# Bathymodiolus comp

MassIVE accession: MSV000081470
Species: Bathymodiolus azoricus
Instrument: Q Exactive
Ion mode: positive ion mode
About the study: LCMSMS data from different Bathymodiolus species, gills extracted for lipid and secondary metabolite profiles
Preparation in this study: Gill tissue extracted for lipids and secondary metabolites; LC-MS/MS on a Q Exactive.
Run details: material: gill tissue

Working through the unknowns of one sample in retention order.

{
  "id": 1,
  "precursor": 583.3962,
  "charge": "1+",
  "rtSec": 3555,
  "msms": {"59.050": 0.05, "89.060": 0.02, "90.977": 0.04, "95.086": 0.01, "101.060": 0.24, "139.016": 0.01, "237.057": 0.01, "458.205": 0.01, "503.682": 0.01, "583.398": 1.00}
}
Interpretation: Low-mass fragments fit 101.060 C5H9O2+, 89.060 C4H9O2+, 59.050 C3H7O+.

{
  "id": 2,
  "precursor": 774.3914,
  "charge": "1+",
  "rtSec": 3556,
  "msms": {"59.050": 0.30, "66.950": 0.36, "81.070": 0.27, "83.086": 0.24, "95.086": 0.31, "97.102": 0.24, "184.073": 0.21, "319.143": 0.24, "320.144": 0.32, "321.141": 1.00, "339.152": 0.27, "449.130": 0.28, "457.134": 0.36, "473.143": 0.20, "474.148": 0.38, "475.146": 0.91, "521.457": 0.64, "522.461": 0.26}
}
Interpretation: Low-mass fragments fit 97.102 C7H13+, 95.086 C7H11+, 83.086 C6H11+, 81.070 C6H9+, 59.050 C3H7O+.

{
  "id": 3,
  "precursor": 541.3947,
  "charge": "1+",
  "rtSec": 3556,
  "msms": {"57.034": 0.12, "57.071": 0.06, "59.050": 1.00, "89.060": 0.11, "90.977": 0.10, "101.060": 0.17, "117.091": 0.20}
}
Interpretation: [M+H]+ of C27H56O10; probably PPG (9), CC(O)COC(C)COC(C)COC(C)COC(C)COC(C)COC(C)COC(C)COC(C)CO or a near isomer. (p = 0.80).
Peaks: 57.034 = C3H5O+; 57.071 = C4H9+; 59.050 = C3H7O+; 89.060 = C4H9O2+; 101.060 = C5H9O2+; 117.091 = C6H13O2+
Chance of each structure for C27H56O10 [M+H]+: PPG (9), CC(O)COC(C)COC(C)COC(C)COC(C)COC(C)COC(C)COC(C)COC(C)CO 0.36; not listed 0.64

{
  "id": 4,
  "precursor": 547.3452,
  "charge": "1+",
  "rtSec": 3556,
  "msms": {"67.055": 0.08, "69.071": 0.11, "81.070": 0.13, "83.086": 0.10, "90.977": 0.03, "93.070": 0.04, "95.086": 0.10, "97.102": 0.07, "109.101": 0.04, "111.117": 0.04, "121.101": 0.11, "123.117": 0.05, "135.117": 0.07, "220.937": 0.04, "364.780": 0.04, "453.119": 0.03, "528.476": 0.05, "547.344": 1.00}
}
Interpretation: Candidate ion formulas, none certain: C32H51O5S+ (score 0.30, explains 72%); C26H52NaO10+ (score 0.15, explains 72%). Low-mass fragments fit 135.117 C10H15+, 123.117 C9H15+, 121.101 C9H13+, 111.117 C8H15+, 109.101 C8H13+, 97.102 C7H13+, 95.086 C7H11+, 93.070 C7H9+, 83.086 C6H11+, 81.070 C6H9+, 69.071 C5H9+, 67.055 C5H7+.

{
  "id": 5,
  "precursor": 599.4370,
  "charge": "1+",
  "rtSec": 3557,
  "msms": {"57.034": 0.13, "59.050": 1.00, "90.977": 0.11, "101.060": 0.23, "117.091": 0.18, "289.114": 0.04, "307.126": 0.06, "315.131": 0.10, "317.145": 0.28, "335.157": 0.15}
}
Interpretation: Tentatively PPG (10), CC(O)COC(C)COC(C)COC(C)COC(C)COC(C)COC(C)COC(C)COC(C)COC(C)CO (C30H62O11, [M+H]+). (p = 0.60).
Peaks: 57.034 = C3H5O+; 59.050 = C3H7O+; 101.060 = C5H9O2+; 117.091 = C6H13O2+; 289.114 = C9H21O10+; 317.145 = C11H25O10+
Chance of each structure for C30H62O11 [M+H]+: PPG (10), CC(O)COC(C)COC(C)COC(C)COC(C)COC(C)COC(C)COC(C)COC(C)COC(C)CO 0.60; CC(O)COC(C)COC(C)COC(C)COC(C)COCC(C)OCC(C)OCC(C)OCC(C)OCC(C)O 0.03; not listed 0.37

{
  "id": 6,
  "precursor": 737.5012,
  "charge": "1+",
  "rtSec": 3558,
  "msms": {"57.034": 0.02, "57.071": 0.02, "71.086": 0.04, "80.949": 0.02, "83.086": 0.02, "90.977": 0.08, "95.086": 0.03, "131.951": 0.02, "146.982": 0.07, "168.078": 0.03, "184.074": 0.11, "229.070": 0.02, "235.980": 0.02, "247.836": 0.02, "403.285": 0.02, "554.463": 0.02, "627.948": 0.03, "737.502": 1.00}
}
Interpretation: Low-mass fragments fit 95.086 C7H11+, 83.086 C6H11+, 71.086 C5H11+, 57.071 C4H9+.

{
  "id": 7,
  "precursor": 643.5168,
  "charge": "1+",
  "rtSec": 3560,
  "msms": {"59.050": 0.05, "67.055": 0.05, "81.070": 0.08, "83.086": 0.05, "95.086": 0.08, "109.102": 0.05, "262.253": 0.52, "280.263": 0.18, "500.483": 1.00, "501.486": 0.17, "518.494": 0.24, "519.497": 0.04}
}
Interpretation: [M+H]+ of C36H71N2O5P; a weak lead is CCCCCCCCCC=CCCC=CC(O)C(COP(=O)(O)CCN)NC(=O)CCCCCCCCCCCCCCC or something close to it. Likely class: Sphingolipids. (p = 0.52).
Peaks: 59.050 = C3H7O+; 67.055 = C5H7+; 81.070 = C6H9+; 83.086 = C6H11+; 95.086 = C7H11+; 109.102 = C8H13+; 262.253 = C18H32N+; 280.263 = C18H34NO+; 500.483 = C34H62NO+ (loss of C2H10NO4P); 518.494 = C34H64NO2+ (loss of C2H8NO3P)
Chance of each structure for C36H71N2O5P [M+H]+: CCCCCCCCCC=CCCC=CC(O)C(COP(=O)(O)CCN)NC(=O)CCCCCCCCCCCCCCC 0.28; not listed 0.72

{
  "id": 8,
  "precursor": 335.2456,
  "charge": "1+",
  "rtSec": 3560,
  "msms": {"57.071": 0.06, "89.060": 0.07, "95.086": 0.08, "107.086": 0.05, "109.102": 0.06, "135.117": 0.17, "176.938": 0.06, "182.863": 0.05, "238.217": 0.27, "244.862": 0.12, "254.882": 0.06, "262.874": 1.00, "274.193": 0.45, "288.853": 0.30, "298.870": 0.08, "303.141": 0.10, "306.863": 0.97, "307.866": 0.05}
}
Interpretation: Low-mass fragments fit 135.117 C10H15+, 109.102 C8H13+, 95.086 C7H11+, 89.060 C4H9O2+, 57.071 C4H9+.

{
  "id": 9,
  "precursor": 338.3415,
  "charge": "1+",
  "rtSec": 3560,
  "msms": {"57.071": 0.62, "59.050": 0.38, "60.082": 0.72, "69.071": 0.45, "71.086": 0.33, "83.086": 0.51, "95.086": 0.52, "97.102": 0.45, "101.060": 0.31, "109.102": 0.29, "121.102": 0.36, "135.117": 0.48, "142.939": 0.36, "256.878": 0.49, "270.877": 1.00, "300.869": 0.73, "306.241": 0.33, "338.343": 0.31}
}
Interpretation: The ion is C22H44NO+. (p = 0.99).
Peaks: 57.071 = C4H9+; 59.050 = C3H7O+; 60.082 = C3H10N+; 69.071 = C5H9+; 71.086 = C5H11+; 83.086 = C6H11+; 95.086 = C7H11+; 97.102 = C7H13+; 109.102 = C8H13+; 121.102 = C9H13+; 135.117 = C10H15+; 338.343 = precursor

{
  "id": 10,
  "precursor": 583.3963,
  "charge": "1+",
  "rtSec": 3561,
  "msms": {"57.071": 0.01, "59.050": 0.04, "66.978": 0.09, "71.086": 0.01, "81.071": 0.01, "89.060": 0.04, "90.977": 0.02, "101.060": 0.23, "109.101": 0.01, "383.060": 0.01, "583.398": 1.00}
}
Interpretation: Low-mass fragments fit 101.060 C5H9O2+, 89.060 C4H9O2+, 71.086 C5H11+, 59.050 C3H7O+. Possible markers: 89.060 (polyethylene glycol unit).

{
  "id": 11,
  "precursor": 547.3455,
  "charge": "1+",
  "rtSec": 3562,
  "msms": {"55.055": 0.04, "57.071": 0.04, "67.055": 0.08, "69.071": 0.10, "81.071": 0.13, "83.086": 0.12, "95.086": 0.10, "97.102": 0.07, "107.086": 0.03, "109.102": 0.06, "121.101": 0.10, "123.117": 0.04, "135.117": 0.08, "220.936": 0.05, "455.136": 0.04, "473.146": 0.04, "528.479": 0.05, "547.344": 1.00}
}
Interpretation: Candidate ion formulas, none certain: C32H51O5S+ (score 0.25, explains 83%); C26H52NaO10+ (score 0.10, explains 83%). Low-mass fragments fit 135.117 C10H15+, 123.117 C9H15+, 121.101 C9H13+, 109.102 C8H13+, 107.086 C8H11+, 97.102 C7H13+, 95.086 C7H11+, 83.086 C6H11+, 81.071 C6H9+, 69.071 C5H9+, 67.055 C5H7+, 57.071 C4H9+, 55.055 C4H7+.

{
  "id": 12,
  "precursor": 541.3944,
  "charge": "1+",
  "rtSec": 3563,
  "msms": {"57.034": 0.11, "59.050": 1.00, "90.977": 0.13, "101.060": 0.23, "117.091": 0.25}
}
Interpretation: [M+H]+ of C27H56O10; probably PPG (9), CC(O)COC(C)COC(C)COC(C)COC(C)COC(C)COC(C)COC(C)COC(C)CO or a near isomer. Likely class: Organooxygen compounds. (p = 0.80).
Peaks: 57.034 = C3H5O+; 59.050 = C3H7O+; 101.060 = C5H9O2+; 117.091 = C6H13O2+
Chance of each structure for C27H56O10 [M+H]+: PPG (9), CC(O)COC(C)COC(C)COC(C)COC(C)COC(C)COC(C)COC(C)COC(C)CO 0.36; not listed 0.64

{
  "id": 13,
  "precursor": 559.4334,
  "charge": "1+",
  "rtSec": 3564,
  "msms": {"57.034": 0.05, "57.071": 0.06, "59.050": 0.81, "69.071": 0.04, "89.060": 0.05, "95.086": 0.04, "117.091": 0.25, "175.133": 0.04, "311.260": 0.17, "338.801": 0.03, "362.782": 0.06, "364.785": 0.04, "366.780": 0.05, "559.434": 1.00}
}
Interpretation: Tentative composition C33H60NaO5+.
Peaks: 57.034 = C3H5O+; 57.071 = C4H9+; 59.050 = C3H7O+; 69.071 = C5H9+; 95.086 = C7H11+; 117.091 = C6H13O2+; 175.133 = C9H19O3+; 311.260 = C19H35O3+; 559.434 = precursor

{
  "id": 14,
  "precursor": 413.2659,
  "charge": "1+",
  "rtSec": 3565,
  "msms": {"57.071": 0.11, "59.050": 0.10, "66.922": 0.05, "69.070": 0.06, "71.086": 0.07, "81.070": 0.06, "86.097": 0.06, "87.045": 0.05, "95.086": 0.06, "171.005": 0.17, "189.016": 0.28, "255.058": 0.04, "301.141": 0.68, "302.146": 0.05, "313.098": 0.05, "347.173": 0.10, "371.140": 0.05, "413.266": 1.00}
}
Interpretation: C24H38NaO4+; most likely C24H38O4 as [M+Na]+. No structure assigned. (p = 0.89).
Peaks: 57.071 = C4H9+; 59.050 = C3H7O+; 69.070 = C5H9+; 71.086 = C5H11+; 81.070 = C6H9+; 87.045 = C4H7O2+; 95.086 = C7H11+; 189.016 = C8H6NaO4+; 301.141 = C16H22NaO4+ (loss of C8H16); 413.266 = precursor
Chance of each structure for C24H38O4 [M+Na]+: Dioctyl Phthalate, CCCCCCCCOC(=O)c1ccccc1C(=O)OCCCCCCCC 0.30; Diisooctyl phthalate, CC(C)CCCCCOC(=O)c1ccccc1C(=O)OCCCCCC(C)C 0.18; CCCCCCC(C)OC(=O)c1ccccc1C(=O)OC(C)CCCCCC 0.07; not listed 0.45

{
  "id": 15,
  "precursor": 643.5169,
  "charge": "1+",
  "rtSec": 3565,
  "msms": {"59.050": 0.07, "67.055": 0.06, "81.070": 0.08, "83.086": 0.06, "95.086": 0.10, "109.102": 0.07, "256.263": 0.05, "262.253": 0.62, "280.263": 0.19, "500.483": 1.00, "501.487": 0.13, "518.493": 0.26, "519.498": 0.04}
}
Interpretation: [M+H]+ of C36H71N2O5P; a weak lead is CCCCCCCCCC=CCCC=CC(O)C(COP(=O)(O)CCN)NC(=O)CCCCCCCCCCCCCCC or something close to it. (p = 0.52).
Peaks: 59.050 = C3H7O+; 67.055 = C5H7+; 81.070 = C6H9+; 83.086 = C6H11+; 95.086 = C7H11+; 109.102 = C8H13+; 256.263 = C16H34NO+; 262.253 = C18H32N+; 280.263 = C18H34NO+; 500.483 = C34H62NO+ (loss of C2H10NO4P); 518.493 = C34H64NO2+ (loss of C2H8NO3P)
Chance of each structure for C36H71N2O5P [M+H]+: CCCCCCCCCC=CCCC=CC(O)C(COP(=O)(O)CCN)NC(=O)CCCCCCCCCCCCCCC 0.28; not listed 0.72

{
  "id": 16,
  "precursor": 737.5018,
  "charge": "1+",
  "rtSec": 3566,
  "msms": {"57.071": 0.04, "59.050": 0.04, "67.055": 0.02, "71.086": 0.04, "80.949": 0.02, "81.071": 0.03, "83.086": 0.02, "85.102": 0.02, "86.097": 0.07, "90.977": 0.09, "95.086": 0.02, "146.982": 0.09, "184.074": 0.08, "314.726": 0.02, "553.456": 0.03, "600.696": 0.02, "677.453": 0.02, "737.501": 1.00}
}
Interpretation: Low-mass fragments fit 95.086 C7H11+, 86.097 C5H12N+, 85.102 C6H13+, 83.086 C6H11+, 81.071 C6H9+, 71.086 C5H11+, 67.055 C5H7+, 57.071 C4H9+.

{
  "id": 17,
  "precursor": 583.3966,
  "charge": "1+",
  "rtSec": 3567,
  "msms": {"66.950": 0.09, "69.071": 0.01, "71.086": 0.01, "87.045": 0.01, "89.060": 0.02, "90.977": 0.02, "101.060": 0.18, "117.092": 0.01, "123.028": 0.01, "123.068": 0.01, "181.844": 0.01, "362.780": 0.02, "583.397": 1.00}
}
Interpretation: Low-mass fragments fit 117.092 C6H13O2+, 101.060 C5H9O2+, 89.060 C4H9O2+, 87.045 C4H7O2+.

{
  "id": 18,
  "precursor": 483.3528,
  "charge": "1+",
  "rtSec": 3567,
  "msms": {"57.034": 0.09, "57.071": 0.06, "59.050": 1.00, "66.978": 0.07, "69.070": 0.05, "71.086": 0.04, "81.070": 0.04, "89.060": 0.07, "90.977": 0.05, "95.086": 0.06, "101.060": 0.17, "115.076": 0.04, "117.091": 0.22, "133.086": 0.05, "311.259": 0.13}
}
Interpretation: [M+H]+ of C24H50O9; probably PPG (8), CC(O)COC(C)COC(C)COC(C)COC(C)COC(C)COC(C)COC(C)CO or a near isomer. (p = 0.80).
Peaks: 57.034 = C3H5O+; 57.071 = C4H9+; 59.050 = C3H7O+; 69.070 = C5H9+; 71.086 = C5H11+; 81.070 = C6H9+; 89.060 = C4H9O2+; 95.086 = C7H11+; 101.060 = C5H9O2+; 115.076 = C6H11O2+; 117.091 = C6H13O2+; 133.086 = C6H13O3+
Chance of each structure for C24H50O9 [M+H]+: PPG (8), CC(O)COC(C)COC(C)COC(C)COC(C)COC(C)COC(C)COC(C)CO 0.21; CC(O)COC(C)COC(C)COC(C)COCC(C)OCC(C)OCC(C)OCC(C)O 0.13; not listed 0.66

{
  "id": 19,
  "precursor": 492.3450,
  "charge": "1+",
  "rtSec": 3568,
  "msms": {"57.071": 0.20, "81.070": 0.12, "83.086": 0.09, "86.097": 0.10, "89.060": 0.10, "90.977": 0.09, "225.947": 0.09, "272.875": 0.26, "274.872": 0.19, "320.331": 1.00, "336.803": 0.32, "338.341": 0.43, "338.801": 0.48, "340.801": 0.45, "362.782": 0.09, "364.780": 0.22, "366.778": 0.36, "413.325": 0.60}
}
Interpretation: Low-mass fragments fit 89.060 C4H9O2+, 86.097 C5H12N+, 83.086 C6H11+, 81.070 C6H9+, 57.071 C4H9+.

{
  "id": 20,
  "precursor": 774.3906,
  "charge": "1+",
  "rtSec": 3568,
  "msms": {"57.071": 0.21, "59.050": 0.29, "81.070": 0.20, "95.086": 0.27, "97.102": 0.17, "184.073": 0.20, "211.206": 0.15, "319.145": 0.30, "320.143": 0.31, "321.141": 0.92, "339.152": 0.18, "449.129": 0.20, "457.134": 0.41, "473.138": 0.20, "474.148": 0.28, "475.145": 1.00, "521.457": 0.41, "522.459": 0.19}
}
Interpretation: Low-mass fragments fit 97.102 C7H13+, 95.086 C7H11+, 81.070 C6H9+, 59.050 C3H7O+, 57.071 C4H9+.

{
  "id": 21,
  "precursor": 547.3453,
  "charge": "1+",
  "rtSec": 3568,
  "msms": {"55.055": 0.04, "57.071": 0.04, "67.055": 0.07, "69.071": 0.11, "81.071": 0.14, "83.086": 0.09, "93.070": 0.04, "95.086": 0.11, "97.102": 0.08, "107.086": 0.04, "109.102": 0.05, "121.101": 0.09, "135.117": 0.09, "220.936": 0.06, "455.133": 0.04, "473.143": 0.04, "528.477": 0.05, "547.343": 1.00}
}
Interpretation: Candidate ion formulas, none certain: C32H51O5S+ (score 0.24, explains 74%); C26H52NaO10+ (score 0.11, explains 74%). Low-mass fragments fit 135.117 C10H15+, 121.101 C9H13+, 109.102 C8H13+, 107.086 C8H11+, 97.102 C7H13+, 95.086 C7H11+, 93.070 C7H9+, 83.086 C6H11+, 81.071 C6H9+, 69.071 C5H9+, 67.055 C5H7+, 57.071 C4H9+, 55.055 C4H7+.

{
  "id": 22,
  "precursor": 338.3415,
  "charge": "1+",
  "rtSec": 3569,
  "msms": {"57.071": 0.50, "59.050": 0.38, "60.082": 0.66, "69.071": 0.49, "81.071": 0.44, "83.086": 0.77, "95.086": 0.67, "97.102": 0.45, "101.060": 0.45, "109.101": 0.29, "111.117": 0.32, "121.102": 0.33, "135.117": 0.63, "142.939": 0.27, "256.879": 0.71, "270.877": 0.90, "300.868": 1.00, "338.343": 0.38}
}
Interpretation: The ion is C22H44NO+. (p = 0.99).
Peaks: 57.071 = C4H9+; 59.050 = C3H7O+; 60.082 = C3H10N+; 69.071 = C5H9+; 81.071 = C6H9+; 83.086 = C6H11+; 95.086 = C7H11+; 97.102 = C7H13+; 109.101 = C8H13+; 111.117 = C8H15+; 121.102 = C9H13+; 135.117 = C10H15+; 338.343 = precursor

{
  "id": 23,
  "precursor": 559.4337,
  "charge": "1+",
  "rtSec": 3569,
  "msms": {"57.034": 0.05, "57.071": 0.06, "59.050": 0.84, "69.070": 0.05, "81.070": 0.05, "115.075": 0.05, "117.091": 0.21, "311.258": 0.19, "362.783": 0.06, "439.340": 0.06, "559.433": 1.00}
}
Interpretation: Tentative composition C33H60NaO5+.
Peaks: 57.034 = C3H5O+; 57.071 = C4H9+; 59.050 = C3H7O+; 69.070 = C5H9+; 81.070 = C6H9+; 115.075 = C6H11O2+; 117.091 = C6H13O2+; 311.258 = C17H36NaO3+; 439.340 = C24H48NaO5+ (loss of C9H12); 559.433 = precursor

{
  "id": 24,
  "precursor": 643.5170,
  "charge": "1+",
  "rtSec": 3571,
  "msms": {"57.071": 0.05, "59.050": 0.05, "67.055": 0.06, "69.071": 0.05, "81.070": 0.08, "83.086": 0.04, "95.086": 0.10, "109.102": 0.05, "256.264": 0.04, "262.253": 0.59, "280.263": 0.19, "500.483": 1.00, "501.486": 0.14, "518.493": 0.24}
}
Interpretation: [M+H]+ of C36H71N2O5P; a weak lead is CCCCCCCCCC=CCCC=CC(O)C(COP(=O)(O)CCN)NC(=O)CCCCCCCCCCCCCCC or something close to it. (p = 0.52).
Peaks: 57.071 = C4H9+; 59.050 = C3H7O+; 67.055 = C5H7+; 69.071 = C5H9+; 81.070 = C6H9+; 83.086 = C6H11+; 95.086 = C7H11+; 109.102 = C8H13+; 256.264 = C16H34NO+; 262.253 = C18H32N+; 280.263 = C18H34NO+; 500.483 = C34H62NO+ (loss of C2H10NO4P); 518.493 = C34H64NO2+ (loss of C2H8NO3P)
Chance of each structure for C36H71N2O5P [M+H]+: CCCCCCCCCC=CCCC=CC(O)C(COP(=O)(O)CCN)NC(=O)CCCCCCCCCCCCCCC 0.28; not listed 0.72

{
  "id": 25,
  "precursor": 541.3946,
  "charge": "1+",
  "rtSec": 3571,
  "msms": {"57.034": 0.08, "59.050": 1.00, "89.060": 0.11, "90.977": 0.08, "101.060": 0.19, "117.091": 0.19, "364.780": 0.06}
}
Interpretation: [M+H]+ of C27H56O10; probably PPG (9), CC(O)COC(C)COC(C)COC(C)COC(C)COC(C)COC(C)COC(C)COC(C)CO or a near isomer. (p = 0.80).
Peaks: 57.034 = C3H5O+; 59.050 = C3H7O+; 89.060 = C4H9O2+; 101.060 = C5H9O2+; 117.091 = C6H13O2+
Chance of each structure for C27H56O10 [M+H]+: PPG (9), CC(O)COC(C)COC(C)COC(C)COC(C)COC(C)COC(C)COC(C)COC(C)CO 0.36; not listed 0.64
